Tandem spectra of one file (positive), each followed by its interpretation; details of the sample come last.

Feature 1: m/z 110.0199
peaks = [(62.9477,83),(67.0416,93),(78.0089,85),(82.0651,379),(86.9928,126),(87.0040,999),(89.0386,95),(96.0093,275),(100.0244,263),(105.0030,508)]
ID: Reads as magnesium adduct ion (MgC2H4N3O+). This scan alone may not settle the call. Observed at 8.2 min.

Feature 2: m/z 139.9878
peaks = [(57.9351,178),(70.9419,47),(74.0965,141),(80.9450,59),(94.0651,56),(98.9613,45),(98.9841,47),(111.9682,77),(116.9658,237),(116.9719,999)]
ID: Likely inorganic or metal-containing ion. Observed at 8.1 min.

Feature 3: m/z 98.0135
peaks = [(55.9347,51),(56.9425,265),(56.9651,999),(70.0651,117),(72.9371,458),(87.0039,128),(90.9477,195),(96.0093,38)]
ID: Likely inorganic or metal-containing ion. Observed at 8.1 min.

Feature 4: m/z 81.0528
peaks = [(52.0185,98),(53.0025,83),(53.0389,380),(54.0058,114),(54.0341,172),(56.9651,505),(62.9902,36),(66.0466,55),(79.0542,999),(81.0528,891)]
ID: No annotation. Observed at 8.2 min.

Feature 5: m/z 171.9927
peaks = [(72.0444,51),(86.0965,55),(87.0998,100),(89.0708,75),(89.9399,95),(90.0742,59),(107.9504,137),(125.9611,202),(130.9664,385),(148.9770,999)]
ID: Likely inorganic or metal-containing ion. Observed at 8.2 min.

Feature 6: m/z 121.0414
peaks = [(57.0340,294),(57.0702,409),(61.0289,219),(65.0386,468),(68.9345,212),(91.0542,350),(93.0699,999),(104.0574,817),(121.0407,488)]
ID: Best ion formula, uncertain: C5H10ClO+. This scan alone may not settle the call. Observed at 8.2 min.

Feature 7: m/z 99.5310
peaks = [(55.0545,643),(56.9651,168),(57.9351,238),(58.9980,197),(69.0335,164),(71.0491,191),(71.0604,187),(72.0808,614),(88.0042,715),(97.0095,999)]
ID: Unassigned. Observed at 8.2 min.

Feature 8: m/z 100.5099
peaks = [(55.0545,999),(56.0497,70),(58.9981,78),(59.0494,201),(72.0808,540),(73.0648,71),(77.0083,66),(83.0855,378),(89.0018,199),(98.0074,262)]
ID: Unknown. Observed at 8.2 min.

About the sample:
Species: Homo sapiens
Preparation in this study: UHPLC-MS/MS on Vanquish with Q-Exactive Orbitrap, positive polarity, data-dependent MS2 with different intensity/exclusion settings (IE0, IE1, IE2); pooled reference materials.
Sample: material: serum; method: LC-MS/MS positive, data-dependent MS2 setting IE1
Study: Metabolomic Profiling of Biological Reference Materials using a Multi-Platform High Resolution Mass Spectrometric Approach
